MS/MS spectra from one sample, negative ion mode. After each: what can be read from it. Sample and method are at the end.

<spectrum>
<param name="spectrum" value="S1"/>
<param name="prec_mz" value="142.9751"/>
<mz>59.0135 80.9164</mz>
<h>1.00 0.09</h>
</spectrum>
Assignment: Ion formula probably C2H4ClO5-. Another ion of the same compound would help confirm this. The spectrum may be mixed. Observed at 1205 s. Collision energy 35.

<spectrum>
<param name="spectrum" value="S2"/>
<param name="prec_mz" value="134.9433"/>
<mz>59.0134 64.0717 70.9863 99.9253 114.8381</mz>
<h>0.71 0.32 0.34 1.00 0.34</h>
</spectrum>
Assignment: Likely inorganic or metal-containing ion. The spectrum may be mixed. Observed at 1209 s. Collision energy 35.

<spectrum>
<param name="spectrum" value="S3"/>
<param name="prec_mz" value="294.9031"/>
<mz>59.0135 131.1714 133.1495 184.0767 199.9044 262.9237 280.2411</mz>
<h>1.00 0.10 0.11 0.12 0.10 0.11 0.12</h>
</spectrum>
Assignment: Reads as salt cluster ion (C4H6O8ClK2-). A better scan would help confirm this. Observed at 1207 s. Collision energy 35.

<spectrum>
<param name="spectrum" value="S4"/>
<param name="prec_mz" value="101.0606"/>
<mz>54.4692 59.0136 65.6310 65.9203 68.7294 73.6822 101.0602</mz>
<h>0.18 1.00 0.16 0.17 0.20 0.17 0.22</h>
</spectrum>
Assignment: Mass differences fit C3H6 to 59.0136. C5H9O2-; most likely C5H10O2 as [M-H]-. No structure assigned. A better scan would help confirm this. Observed at 1206 s. Collision energy 35.
Possible structures for C5H10O2 [M-H]- (probability): 0.14 Propyl acetate, CCCOC(C)=O; 0.07 Isopropyl acetate, CC(=O)OC(C)C; 0.04 Methyl butyrate, CCCC(=O)OC; 0.04 Tetrahydrofurfuryl alcohol, OCC1CCCO1; 0.71 none of these

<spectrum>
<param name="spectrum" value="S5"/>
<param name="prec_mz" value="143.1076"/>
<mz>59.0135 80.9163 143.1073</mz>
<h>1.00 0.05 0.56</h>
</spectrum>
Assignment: C8H15O2-; most likely C8H16O2 as [M-H]-. No structure assigned. Observed at 1206 s. Collision energy 35.
Possible structures for C8H16O2 [M-H]- (probability): 0.27 octanoate, CCCCCCCC(=O)O; 0.06 Hexyl acetate, CCCCCCOC(C)=O; 0.67 none of these

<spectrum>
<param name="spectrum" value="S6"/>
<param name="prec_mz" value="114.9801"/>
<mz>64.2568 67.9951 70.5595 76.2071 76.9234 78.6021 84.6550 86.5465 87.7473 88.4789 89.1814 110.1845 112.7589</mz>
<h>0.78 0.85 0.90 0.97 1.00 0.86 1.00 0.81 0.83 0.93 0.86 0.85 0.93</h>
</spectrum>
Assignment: Ion formula probably CH4ClO4-. Another ion of the same compound would help confirm this. Much of the strong signal is not assigned to this ion. The spectrum may be mixed. Observed at 1204 s. Collision energy 35.

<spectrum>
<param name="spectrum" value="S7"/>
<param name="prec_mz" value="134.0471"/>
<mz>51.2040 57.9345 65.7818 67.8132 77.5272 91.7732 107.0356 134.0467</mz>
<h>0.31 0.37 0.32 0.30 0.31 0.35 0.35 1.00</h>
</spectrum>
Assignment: Mass differences fit HCN to 107.0356. Ion formula C5H4N5-; adduct and structure open. A better scan would help confirm this. Much of the strong signal is not assigned to this ion. Observed at 1208 s. Collision energy 35.

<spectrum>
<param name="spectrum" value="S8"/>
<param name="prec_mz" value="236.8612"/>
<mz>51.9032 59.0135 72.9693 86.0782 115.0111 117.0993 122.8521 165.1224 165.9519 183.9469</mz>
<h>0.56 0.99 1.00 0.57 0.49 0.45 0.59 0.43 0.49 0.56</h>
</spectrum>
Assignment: Likely inorganic or metal-containing ion. A better scan would help confirm this. Observed at 1207 s. Collision energy 35.

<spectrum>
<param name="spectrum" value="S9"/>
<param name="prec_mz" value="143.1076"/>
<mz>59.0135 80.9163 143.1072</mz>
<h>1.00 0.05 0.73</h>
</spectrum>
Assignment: C8H15O2-; most likely C8H16O2 as [M-H]-. No structure assigned. Observed at 1203 s. Collision energy 35.
Possible structures for C8H16O2 [M-H]- (probability): 0.27 octanoate, CCCCCCCC(=O)O; 0.06 Hexyl acetate, CCCCCCOC(C)=O; 0.67 none of these

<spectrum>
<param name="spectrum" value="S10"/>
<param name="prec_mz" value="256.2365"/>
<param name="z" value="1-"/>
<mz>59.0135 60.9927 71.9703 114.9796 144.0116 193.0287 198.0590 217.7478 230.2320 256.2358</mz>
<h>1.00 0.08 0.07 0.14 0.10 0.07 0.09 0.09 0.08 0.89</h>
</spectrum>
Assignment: C16H31O2-; most likely C16H32O2 as [M-H]-. No structure assigned. What was isolated is the M+1 isotope of that ion. Observed at 1203 s. Collision energy 35.

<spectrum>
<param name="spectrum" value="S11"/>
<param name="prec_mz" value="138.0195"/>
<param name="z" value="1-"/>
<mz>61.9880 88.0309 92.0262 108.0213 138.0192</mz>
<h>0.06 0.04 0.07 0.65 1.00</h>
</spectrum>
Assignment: C6H4NO3-; most likely C6H5NO3 as [M-H]-. No structure assigned. Observed at 1210 s. Collision energy 35.

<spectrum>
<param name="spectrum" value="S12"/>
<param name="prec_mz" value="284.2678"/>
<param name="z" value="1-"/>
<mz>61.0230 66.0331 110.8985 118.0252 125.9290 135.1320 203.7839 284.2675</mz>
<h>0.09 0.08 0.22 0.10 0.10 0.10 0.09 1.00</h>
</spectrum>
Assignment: Ion formula probably C18H35O2-. What was isolated is the M+1 isotope of that ion. Observed at 1208 s. Collision energy 35.

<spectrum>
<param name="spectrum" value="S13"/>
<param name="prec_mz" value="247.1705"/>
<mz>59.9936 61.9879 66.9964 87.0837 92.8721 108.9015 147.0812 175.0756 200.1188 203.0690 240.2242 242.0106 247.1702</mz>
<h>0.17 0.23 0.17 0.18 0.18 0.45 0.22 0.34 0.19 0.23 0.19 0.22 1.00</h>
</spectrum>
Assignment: Ion formula probably C16H23O2-. A better scan would help confirm this. Much of the strong signal is not assigned to this ion. Observed at 1202 s. Collision energy 35.

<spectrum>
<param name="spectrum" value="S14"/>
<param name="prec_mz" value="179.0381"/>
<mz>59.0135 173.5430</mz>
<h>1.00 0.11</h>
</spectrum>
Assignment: C6H11O4S-; most likely C6H12O4S as [M-H]-. No structure assigned. A better scan would help confirm this. Observed at 1207 s. Collision energy 35.

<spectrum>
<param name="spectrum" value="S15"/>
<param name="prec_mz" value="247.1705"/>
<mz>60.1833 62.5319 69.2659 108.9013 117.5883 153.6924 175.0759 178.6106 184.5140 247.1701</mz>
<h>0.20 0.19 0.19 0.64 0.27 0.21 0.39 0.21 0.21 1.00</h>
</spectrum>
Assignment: Ion formula probably C16H23O2-. A better scan would help confirm this. Much of the strong signal is not assigned to this ion. The spectrum may be mixed. Observed at 1207 s. Collision energy 35.

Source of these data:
Organism: Vibrio cholerae
Acquired on: Thermo Fusion Orbitrap
Sample metadata: strain: N16961 background; material: bacterial cells; method: hilic neg; factor: mutanat; sample source: Bacterial origin
Dataset: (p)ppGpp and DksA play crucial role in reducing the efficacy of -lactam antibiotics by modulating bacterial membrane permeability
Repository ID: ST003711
